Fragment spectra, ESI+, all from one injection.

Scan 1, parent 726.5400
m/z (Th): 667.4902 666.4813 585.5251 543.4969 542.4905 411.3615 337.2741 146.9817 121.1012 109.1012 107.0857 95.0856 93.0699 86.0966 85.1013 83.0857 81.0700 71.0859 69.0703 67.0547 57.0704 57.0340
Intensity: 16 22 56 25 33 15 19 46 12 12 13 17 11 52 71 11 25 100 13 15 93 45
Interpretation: Ion formula probably C41H77NO7P+. (p = 0.50). tR 7.4 min.
Fragment ions: 57.0340 = C3H5O+; 57.0704 = C4H9+; 67.0547 = C5H7+; 69.0703 = C5H9+; 71.0859 = C5H11+; 81.0700 = C6H9+; 83.0857 = C6H11+; 85.1013 = C6H13+; 86.0966 = C5H12N+; 93.0699 = C7H9+; 95.0856 = C7H11+; 107.0857 = C8H11+; 109.1012 = C8H13+; 337.2741 = C21H37O3+; 411.3615 = C29H47O+; 585.5251 = C39H69O3+; 667.4902 = C38H70NO6P+•

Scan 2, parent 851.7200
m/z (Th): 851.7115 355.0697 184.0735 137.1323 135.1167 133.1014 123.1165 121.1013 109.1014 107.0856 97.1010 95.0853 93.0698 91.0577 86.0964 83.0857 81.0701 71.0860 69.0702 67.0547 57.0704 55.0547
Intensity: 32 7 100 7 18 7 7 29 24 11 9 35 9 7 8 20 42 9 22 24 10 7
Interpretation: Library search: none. No confident formula. Small ions: 137.1323 C10H17+, 135.1167 C10H15+, 123.1165 C9H15+, 109.1014 C8H13+, 107.0856 C8H11+, 97.1010 C7H13+, 95.0853 C7H11+, 93.0698 C7H9+, 86.0964 C5H12N+, 83.0857 C6H11+, 81.0701 C6H9+, 71.0860 C5H11+, 69.0702 C5H9+, 67.0547 C5H7+, 57.0704 C4H9+, 55.0547 C4H7+. tR 7.5 min.

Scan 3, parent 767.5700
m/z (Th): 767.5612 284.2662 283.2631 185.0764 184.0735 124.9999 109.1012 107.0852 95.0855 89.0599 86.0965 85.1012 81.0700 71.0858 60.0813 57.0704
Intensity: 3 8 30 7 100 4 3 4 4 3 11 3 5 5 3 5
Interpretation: Ion formula probably C43H80N2O7P+. Another ion of the same compound would help confirm this. (p = 0.73). tR 7.5 min.
Fragment ions: 57.0704 = C4H9+; 71.0858 = C5H11+; 81.0700 = C6H9+; 86.0965 = C5H12N+; 95.0855 = C7H11+; 184.0735 = C5H15NO4P+; 283.2631 = C18H35O2+; 767.5612 = C43H80N2O7P+ (precursor)

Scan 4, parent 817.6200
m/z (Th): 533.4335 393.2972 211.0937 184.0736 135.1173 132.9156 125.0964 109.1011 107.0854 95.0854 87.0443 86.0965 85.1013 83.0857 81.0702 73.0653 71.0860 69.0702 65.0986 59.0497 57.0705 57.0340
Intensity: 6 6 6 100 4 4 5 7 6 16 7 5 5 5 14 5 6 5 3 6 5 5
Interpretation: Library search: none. No confident formula. Small ions: 109.1011 C8H13+, 107.0854 C8H11+, 95.0854 C7H11+, 87.0443 C4H7O2+, 85.1013 C6H13+, 83.0857 C6H11+, 81.0702 C6H9+, 71.0860 C5H11+, 69.0702 C5H9+, 59.0497 C3H7O+, 57.0705 C4H9+, 57.0340 C3H5O+. tR 7.5 min.

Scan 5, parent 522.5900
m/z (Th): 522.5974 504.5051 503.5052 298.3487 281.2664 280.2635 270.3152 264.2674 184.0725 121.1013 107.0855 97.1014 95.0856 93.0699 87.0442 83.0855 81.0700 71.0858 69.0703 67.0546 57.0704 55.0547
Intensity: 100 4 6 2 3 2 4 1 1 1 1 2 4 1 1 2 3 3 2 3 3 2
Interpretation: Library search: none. No confident formula. Small ions: 107.0855 C8H11+, 97.1014 C7H13+, 95.0856 C7H11+, 93.0699 C7H9+, 87.0442 C4H7O2+, 83.0855 C6H11+, 81.0700 C6H9+, 71.0858 C5H11+, 69.0703 C5H9+, 67.0546 C5H7+, 57.0704 C4H9+, 55.0547 C4H7+. tR 7.5 min.

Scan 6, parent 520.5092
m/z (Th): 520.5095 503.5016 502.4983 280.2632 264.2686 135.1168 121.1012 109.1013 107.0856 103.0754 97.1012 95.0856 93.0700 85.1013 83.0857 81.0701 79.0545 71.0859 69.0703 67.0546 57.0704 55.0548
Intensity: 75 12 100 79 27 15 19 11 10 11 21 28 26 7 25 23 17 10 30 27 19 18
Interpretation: Ion C34H66NO2+, likely [M+H-H2O]+ of C34H67NO3; structure open. (p = 0.72). tR 7.5 min.
Fragment ions: 55.0548 = C4H7+; 57.0704 = C4H9+; 67.0546 = C5H7+; 69.0703 = C5H9+; 71.0859 = C5H11+; 79.0545 = C6H7+; 81.0701 = C6H9+; 83.0857 = C6H11+; 85.1013 = C6H13+; 93.0700 = C7H9+; 95.0856 = C7H11+; 97.1012 = C7H13+; 103.0754 = C5H11O2+; 107.0856 = C8H11+; 109.1013 = C8H13+; 135.1168 = C10H15+; 264.2686 = C18H34N+; 280.2632 = C18H34NO+; 502.4983 = C34H64NO+; 520.5095 = C34H66NO2+ (precursor)

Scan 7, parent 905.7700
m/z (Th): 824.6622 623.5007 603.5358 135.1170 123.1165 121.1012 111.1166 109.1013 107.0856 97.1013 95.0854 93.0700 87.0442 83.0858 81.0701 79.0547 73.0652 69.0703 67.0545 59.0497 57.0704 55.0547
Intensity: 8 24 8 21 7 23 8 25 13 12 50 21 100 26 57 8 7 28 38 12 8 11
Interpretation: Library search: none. No confident formula. Small ions: 135.1170 C10H15+, 123.1165 C9H15+, 111.1166 C8H15+, 109.1013 C8H13+, 107.0856 C8H11+, 97.1013 C7H13+, 95.0854 C7H11+, 93.0700 C7H9+, 87.0442 C4H7O2+, 83.0858 C6H11+, 81.0701 C6H9+, 79.0547 C6H7+, 73.0652 C4H9O+, 69.0703 C5H9+, 67.0545 C5H7+, 59.0497 C3H7O+, 57.0704 C4H9+, 55.0547 C4H7+. tR 7.6 min.

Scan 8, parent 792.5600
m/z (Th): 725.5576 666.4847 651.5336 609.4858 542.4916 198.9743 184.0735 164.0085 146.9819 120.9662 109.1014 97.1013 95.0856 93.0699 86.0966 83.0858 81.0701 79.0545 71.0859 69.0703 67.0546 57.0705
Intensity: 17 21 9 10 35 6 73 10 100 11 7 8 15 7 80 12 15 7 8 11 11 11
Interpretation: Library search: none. No confident formula. Small ions: 109.1014 C8H13+, 97.1013 C7H13+, 95.0856 C7H11+, 93.0699 C7H9+, 86.0966 C5H12N+, 83.0858 C6H11+, 81.0701 C6H9+, 79.0545 C6H7+, 71.0859 C5H11+, 69.0703 C5H9+, 67.0546 C5H7+, 57.0705 C4H9+. tR 7.7 min.

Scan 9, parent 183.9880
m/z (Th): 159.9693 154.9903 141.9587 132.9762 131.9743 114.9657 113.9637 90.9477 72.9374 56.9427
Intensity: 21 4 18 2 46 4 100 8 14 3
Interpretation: Likely inorganic or metal-containing ion. (p = 0.80). tR 7.8 min.

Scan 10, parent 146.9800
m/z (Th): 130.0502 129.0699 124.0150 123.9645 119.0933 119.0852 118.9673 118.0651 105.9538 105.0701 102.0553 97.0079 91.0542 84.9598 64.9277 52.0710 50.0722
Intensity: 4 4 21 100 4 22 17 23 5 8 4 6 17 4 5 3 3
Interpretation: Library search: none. No confident formula. tR 8.5 min.

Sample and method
Species: Homo sapiens
Instrument: Q Exactive
Material: vagina
Method: C18 positive ESI, Q Exactive
Extract: ethanol-water (9:1)
Clinical group: healthy
Dataset: Amerindians UrbanizationGradient
